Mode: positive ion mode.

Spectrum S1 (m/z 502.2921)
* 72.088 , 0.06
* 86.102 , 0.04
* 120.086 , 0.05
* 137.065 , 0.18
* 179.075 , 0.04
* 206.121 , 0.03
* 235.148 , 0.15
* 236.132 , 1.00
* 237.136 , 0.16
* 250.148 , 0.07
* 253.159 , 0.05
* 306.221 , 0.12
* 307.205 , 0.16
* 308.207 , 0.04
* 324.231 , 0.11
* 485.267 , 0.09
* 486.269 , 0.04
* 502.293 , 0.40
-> Ion formula probably C27H40N3O6+. Confidence 0.60. Eluted at 3.5 min.
Structure candidates for C27H39N3O6 [M+H]+, most likely first: 0.09 COc1cc(CCC(=O)NCCCN(CCCCN)C(=O)CCc2ccc(O)c(OC)c2)ccc1O (in silico); 0.04 COc1cc(CCC(=O)NCCCCNCCCNC(=O)CCc2ccc(O)c(OC)c2)ccc1O (in silico); 0.87 something else
Peak formulas, by exact mass: 502.293: C27H40N3O6+ (precursor); 485.267: C27H37N2O6+ (NH3 lost); 324.231: C17H30N3O3+; 235.148: C18H19+

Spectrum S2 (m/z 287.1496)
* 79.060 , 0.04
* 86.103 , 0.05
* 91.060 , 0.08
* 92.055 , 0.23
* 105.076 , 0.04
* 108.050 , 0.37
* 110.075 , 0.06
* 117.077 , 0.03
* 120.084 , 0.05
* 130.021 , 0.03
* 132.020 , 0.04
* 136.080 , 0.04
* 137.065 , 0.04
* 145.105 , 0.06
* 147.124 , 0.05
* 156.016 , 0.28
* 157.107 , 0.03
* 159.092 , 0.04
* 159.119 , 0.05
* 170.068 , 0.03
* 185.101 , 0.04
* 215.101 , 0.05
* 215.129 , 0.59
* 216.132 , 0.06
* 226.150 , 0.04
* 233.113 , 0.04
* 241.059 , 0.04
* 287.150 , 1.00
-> Ion formula probably C12H24NaO6+. This scan alone may not settle the call. Eluted at 3.5 min.

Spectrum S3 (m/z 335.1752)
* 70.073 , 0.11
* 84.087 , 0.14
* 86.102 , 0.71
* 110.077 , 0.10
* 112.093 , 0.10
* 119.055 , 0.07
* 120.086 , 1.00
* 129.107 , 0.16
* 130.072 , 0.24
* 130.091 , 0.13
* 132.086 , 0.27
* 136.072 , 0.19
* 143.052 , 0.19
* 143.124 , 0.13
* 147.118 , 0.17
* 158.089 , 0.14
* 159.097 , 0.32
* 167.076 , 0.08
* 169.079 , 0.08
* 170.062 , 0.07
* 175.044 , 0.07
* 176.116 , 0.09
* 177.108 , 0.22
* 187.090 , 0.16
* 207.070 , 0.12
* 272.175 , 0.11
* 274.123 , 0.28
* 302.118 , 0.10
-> Ion formula probably C16H23N4O4+. This scan alone may not settle the call. Much of the strong signal is not assigned to this ion. Eluted at 3.5 min.

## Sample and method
Source: Mus musculus
Mass spectrometer: impact
Study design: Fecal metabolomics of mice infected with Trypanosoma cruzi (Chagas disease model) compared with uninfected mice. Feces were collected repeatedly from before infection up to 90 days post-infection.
Infection phase: post
Latitude and longitude as deposited: 32.84 N, 117.26 W
Material: feces
Treatment: uninfected control
Time: day 3 post-infection
Extract: 50% methanol
Health: healthy
Method: LC-MS C18 positive ESI, maXis Impact
